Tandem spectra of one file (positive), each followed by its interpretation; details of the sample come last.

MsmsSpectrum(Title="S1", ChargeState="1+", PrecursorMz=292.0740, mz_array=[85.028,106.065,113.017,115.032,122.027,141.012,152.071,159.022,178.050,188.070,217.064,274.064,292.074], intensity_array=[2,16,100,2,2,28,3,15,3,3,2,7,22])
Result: Likely Nc1nc(CC(=O)Nc2ccc(CC(=O)O)cc2)cs1 (C13H13N3O3S, [M+H]+). (p = 0.80). Retention 1.5 min.
Peak assignments: m/z 106.065 C7H8N+; m/z 113.017 C4H5N2S+; m/z 141.012 C5H5N2OS+; m/z 274.064 C13H12N3O2S+ loss of H2O; m/z 292.074 precursor
Candidates for C13H13N3O3S [M+H]+, with the chance of each: Nc1nc(CC(=O)Nc2ccc(CC(=O)O)cc2)cs1 (80%); not listed (20%)

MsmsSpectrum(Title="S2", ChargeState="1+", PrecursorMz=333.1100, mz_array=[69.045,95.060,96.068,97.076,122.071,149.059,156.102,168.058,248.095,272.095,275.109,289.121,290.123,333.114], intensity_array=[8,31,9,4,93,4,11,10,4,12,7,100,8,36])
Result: Best ion formula, uncertain: C16H18ClN4O2+. (p = 0.59). Retention 1.5 min.
Peak assignments: m/z 69.045 C3H5N2+; m/z 95.060 C5H7N2+; m/z 122.071 C6H8N3+; m/z 156.102 C8H14NO2+; m/z 168.058 C9H11ClN+; m/z 272.095 C15H15ClN3+ loss of CH3NO2; m/z 289.121 C15H18ClN4+ loss of CO2; m/z 333.114 precursor
Candidates for C16H17ClN4O2 [M+H]+, with the chance of each: Cc1ccc(Cl)cc1N1CCN(c2cnc(C(=O)O)cn2)CC1 (14%); not listed (86%)

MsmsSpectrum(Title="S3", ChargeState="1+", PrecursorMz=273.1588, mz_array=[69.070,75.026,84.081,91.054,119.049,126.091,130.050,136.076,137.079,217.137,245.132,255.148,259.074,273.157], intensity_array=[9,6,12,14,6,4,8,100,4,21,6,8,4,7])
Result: Best ion formula, uncertain: C16H21N2O2+. (p = 0.59). Retention 1.5 min.
Peak assignments: m/z 69.070 C5H9+; m/z 84.081 C5H10N+; m/z 91.054 C7H7+; m/z 119.049 C8H7O+; m/z 136.076 C8H10NO+; m/z 255.148 C16H19N2O+ loss of H2O; m/z 273.157 precursor

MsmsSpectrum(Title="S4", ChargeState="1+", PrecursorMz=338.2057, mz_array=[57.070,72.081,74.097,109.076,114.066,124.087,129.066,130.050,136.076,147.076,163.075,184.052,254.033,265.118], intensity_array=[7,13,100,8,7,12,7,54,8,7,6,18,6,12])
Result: Small ions: 147.076 C5H11N2O3+, 136.076 C8H10NO+, 130.050 C5H8NO3+, 129.066 C5H9N2O2+, 124.087 C6H10N3+, 114.066 C4H8N3O+, 109.076 C6H9N2+, 74.097 C4H12N+, 72.081 C4H10N+, 57.070 C4H9+. No formula scored well. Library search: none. Retention 1.5 min.

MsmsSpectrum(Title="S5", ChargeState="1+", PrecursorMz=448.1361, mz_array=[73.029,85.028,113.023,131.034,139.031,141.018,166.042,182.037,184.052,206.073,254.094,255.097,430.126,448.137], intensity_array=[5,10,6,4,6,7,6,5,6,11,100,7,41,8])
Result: Best ion formula, uncertain: C19H27ClNO9+. (p = 0.76). Retention 1.6 min.
Peak assignments: m/z 73.029 C3H5O2+; m/z 85.028 C4H5O2+; m/z 113.023 C5H5O3+; m/z 131.034 C5H7O4+; m/z 139.031 C8H8Cl+; m/z 141.018 C6H5O4+; m/z 166.042 C9H9ClN+; m/z 182.037 C9H9ClNO+; m/z 184.052 C9H11ClNO+; m/z 206.073 C12H13ClN+; m/z 254.094 C13H17ClNO2+; m/z 430.126 C19H25ClNO8+ loss of H2O; m/z 448.137 precursor

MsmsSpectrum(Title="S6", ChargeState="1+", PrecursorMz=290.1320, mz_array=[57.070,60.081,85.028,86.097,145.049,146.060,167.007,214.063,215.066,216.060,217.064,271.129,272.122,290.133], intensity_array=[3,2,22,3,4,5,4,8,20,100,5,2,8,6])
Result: Small ions: 85.028 C4H5O2+. Candidate ion formulas, none certain: C13H25NO2PS+ (score 0.09, explains 74%). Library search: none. Retention 1.6 min.

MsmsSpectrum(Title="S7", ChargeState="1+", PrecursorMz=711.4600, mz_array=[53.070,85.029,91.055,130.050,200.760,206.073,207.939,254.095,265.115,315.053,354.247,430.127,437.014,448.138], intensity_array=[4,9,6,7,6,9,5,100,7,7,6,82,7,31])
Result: Small ions: 130.050 C5H8NO3+, 91.055 C7H7+, 85.029 C4H5O2+. No formula scored well. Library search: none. Retention 1.6 min.

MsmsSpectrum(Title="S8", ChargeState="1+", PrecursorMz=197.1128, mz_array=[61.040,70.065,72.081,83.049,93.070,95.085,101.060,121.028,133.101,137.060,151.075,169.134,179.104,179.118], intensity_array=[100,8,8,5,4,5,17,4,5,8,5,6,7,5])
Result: Candidate ion formulas, none certain: C6H17N2O5+ (score 0.77, explains 41%). The first would be C6H16N2O5 as [M+H]+. If C6H17N2O5+: fragments: 101.060 C5H9O2+, 83.049 C5H7O+, 72.081 C4H10N+, 70.065 C4H8N+. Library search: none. Retention 1.6 min.

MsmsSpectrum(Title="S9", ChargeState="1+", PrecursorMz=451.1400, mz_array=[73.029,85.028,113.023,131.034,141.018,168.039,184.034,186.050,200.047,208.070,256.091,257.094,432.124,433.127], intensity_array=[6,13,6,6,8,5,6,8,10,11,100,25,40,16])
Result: Small ions: 113.023 C5H5O3+, 85.028 C4H5O2+, 73.029 C3H5O2+. No formula scored well. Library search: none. Retention 1.6 min.

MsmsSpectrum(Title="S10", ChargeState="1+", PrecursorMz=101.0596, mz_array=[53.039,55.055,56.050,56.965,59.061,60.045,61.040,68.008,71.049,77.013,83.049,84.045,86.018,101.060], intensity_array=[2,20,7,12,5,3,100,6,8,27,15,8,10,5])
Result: Likely formula C5H8O2 ([M+H]+, ion C5H9O2+). Some main peaks are unassigned, so the spectrum may be mixed. Retention 1.6 min.

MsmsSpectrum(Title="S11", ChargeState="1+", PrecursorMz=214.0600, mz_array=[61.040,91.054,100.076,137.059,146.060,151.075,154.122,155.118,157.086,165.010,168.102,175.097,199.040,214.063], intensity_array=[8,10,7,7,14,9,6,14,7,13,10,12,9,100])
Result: Small ions: 91.054 C7H7+. No formula scored well. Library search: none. Retention 1.7 min.

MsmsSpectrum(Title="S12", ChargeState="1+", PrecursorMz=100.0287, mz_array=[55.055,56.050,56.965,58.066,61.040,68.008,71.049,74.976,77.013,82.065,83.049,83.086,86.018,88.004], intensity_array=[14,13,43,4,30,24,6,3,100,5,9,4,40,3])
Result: No formula scored well. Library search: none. Retention 1.7 min.

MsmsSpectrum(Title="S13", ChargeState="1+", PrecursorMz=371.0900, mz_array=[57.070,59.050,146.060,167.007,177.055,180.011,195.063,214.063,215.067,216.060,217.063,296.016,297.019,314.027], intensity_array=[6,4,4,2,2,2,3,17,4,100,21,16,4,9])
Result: Small ions: 57.070 C4H9+. Candidate ion formulas, none certain: C15H19N2O7S+ (score 0.31, explains 74%). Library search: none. Retention 1.7 min.

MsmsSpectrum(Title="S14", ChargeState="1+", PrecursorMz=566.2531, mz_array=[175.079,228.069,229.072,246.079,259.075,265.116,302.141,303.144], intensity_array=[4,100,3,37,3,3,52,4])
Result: Candidate ion formulas, none certain: C27H40N3O8S+ (score 0.14, explains 100%). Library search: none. Retention 1.7 min.

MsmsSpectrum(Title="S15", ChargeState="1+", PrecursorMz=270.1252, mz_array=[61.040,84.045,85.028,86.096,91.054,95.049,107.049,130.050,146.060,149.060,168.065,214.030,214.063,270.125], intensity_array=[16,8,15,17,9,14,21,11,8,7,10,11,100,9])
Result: Best ion formula, uncertain: C14H21ClNO2+. (p = 0.57). Retention 1.7 min.
Peak assignments: m/z 84.045 C4H6NO+; m/z 85.028 C4H5O2+; m/z 86.096 C5H12N+; m/z 91.054 C7H7+; m/z 95.049 C6H7O+; m/z 107.049 C7H7O+; m/z 146.060 C9H8NO+; m/z 149.060 C9H9O2+; m/z 214.063 C10H13ClNO2+ loss of C4H8; m/z 270.125 precursor

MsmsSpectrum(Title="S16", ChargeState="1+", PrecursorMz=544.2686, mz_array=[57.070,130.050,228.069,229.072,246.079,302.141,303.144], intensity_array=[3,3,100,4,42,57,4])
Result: Candidate ion formulas, none certain: C25H42N3O8S+ (score 0.23, explains 100%). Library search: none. Retention 1.8 min.

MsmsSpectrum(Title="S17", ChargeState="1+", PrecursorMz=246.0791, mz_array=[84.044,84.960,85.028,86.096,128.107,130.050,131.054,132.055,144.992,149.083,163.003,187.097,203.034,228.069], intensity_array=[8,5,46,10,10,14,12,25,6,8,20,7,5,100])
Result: Best ion formula, uncertain: C10H16NO4S+. (p = 0.62). Retention 1.8 min.
Peak assignments: m/z 84.044 C4H6NO+; m/z 85.028 C4H5O2+; m/z 86.096 C5H12N+; m/z 128.107 C7H14NO+; m/z 130.050 C5H8NO3+; m/z 187.097 C9H15O4+ loss of CHNS; m/z 228.069 C10H14NO3S+ loss of H2O
Candidates for C10H15NO4S [M+H]+, with the chance of each: 2-amino-1-(4-methylsulfonylphenyl)propane-1,3-diol, CS(=O)(=O)c1ccc(C(O)C(N)CO)cc1 (15%); not listed (85%)

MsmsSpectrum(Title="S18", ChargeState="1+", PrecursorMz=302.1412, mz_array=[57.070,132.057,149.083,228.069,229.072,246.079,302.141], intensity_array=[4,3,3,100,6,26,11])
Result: Likely Sulfonterol, CC(C)(C)NCC(O)c1ccc(O)c(CS(C)(=O)=O)c1 or a close isomer (C14H23NO4S, [M+H]+). (p = 0.72). Retention 1.8 min.
Peak assignments: m/z 228.069 C10H14NO3S+ loss of C4H10O; m/z 246.079 C10H16NO4S+ loss of C4H8; m/z 302.141 precursor
Candidates for C14H23NO4S [M+H]+, with the chance of each: Sulfonterol, CC(C)(C)NCC(O)c1ccc(O)c(CS(C)(=O)=O)c1 (48%); CC(NC(C)(C)C)C(O)c1ccc(O)c(S(C)(=O)=O)c1 (in silico) (6%); not listed (46%)

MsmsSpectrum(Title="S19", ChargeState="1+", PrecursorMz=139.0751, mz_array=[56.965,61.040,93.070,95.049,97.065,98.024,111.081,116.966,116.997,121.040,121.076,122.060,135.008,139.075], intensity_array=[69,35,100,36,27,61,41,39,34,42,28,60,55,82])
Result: Ion formula C8H11O2+; adduct and structure open. Retention 1.8 min.

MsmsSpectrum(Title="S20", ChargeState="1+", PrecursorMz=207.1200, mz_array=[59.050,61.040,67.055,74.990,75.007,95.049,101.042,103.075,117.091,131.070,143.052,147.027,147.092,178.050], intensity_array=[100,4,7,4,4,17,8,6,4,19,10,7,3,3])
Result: Small ions: 131.070 C6H11O3+, 67.055 C5H7+. No formula scored well. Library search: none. Retention 1.8 min.

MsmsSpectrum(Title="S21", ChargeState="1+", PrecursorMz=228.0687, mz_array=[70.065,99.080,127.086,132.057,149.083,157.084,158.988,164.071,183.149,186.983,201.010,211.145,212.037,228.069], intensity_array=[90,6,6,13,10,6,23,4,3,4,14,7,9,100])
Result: Small ions: 99.080 C6H11O+, 70.065 C4H8N+. Candidate ion formulas, none certain: C10H14NO3S+ (score 0.37, explains 58%). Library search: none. Retention 1.8 min.

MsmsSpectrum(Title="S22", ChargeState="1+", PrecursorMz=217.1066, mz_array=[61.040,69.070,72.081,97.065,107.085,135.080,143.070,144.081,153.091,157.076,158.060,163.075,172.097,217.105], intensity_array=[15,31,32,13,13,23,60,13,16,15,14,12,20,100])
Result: Precursor loses 3 H2O to 163.075, CH2O2 + H2O to 153.091. Small ions: 172.097 C8H14NO3+, 157.076 C10H9N2+, 144.081 C10H10N+, 143.070 C7H11O3+, 107.085 C8H11+, 97.065 C6H9O+, 72.081 C4H10N+, 69.070 C5H9+. No formula scored well. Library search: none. Retention 1.9 min.

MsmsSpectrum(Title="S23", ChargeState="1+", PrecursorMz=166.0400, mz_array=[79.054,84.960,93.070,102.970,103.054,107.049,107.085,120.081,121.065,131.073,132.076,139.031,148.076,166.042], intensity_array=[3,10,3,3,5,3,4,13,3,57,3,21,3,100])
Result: Likely formula C9H8ClN ([M+H]+, ion C9H9ClN+). (p = 0.77). Retention 1.9 min.
Peak assignments: m/z 79.054 C6H7+ loss of C3H2ClN; m/z 93.070 C7H9+ loss of C2ClN; m/z 103.054 C8H7+ loss of CH2ClN; m/z 131.073 C9H9N+•; m/z 139.031 C8H8Cl+ loss of HCN; m/z 166.042 precursor

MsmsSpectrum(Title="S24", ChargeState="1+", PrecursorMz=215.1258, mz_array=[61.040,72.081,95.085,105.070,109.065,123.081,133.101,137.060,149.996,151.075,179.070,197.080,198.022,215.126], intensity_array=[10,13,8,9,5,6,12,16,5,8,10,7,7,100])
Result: Small ions: 95.085 C7H11+, 72.081 C4H10N+. No formula scored well. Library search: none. Retention 1.9 min.

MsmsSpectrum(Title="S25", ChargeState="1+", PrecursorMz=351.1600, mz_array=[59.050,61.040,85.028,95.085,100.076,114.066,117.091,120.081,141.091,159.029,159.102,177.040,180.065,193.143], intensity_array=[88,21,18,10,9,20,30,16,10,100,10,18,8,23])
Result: Small ions: 159.102 C8H15O3+, 141.091 C8H13O2+, 120.081 C8H10N+, 117.091 C6H13O2+, 100.076 C5H10NO+, 95.085 C7H11+, 85.028 C4H5O2+, 59.050 C3H7O+. No formula scored well. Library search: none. Retention 1.9 min.

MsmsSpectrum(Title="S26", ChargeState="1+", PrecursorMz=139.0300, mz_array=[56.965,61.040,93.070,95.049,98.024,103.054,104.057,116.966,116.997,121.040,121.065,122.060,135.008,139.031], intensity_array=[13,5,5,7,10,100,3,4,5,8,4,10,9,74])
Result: Best ion formula, uncertain: C8H8Cl+. Possibly formed in the source. (p = 0.72). Retention 2.0 min.
Peak assignments: m/z 103.054 C8H7+ loss of HCl; m/z 139.031 precursor

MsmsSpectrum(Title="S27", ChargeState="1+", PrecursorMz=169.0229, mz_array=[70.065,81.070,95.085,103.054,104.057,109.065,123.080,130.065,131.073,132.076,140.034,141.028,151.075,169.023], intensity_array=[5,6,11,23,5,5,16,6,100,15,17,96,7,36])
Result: Precursor loses CO to 141.028. No formula scored well. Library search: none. Retention 2.0 min.

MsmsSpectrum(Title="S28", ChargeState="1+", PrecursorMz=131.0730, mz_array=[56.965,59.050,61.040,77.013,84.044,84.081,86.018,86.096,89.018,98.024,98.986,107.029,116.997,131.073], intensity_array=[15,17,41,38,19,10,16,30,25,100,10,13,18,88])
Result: No formula scored well. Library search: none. Retention 2.0 min.

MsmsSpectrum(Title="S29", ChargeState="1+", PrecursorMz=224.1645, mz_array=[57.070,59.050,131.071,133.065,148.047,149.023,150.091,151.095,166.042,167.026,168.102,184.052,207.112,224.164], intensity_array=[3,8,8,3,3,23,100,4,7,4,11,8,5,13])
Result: Likely formula C13H21NO2 ([M+H]+, ion C13H22NO2+). This spectrum alone may not be enough to confirm it. (p = 0.70). Retention 2.0 min.
Peak assignments: m/z 59.050 C3H7O+; m/z 150.091 C9H12NO+ loss of C4H10O; m/z 168.102 C9H14NO2+ loss of C4H8; m/z 224.164 precursor
Candidates for C13H21NO2 [M+H]+, with the chance of each: 4-[2-(tert-butylamino)-1-hydroxyethyl]-2-methylphenol, Cc1cc(C(O)CNC(C)(C)C)ccc1O (32%); not listed (68%)

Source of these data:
Sample origin: Homo sapiens
MS platform: Q Exactive
Preparation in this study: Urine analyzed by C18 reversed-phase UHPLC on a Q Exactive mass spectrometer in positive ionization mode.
Run details: material: urine; method: C18 RP-UHPLC positive mode, Q Exactive; clinical group: healthy
Data set: SEED Grants - - Urine
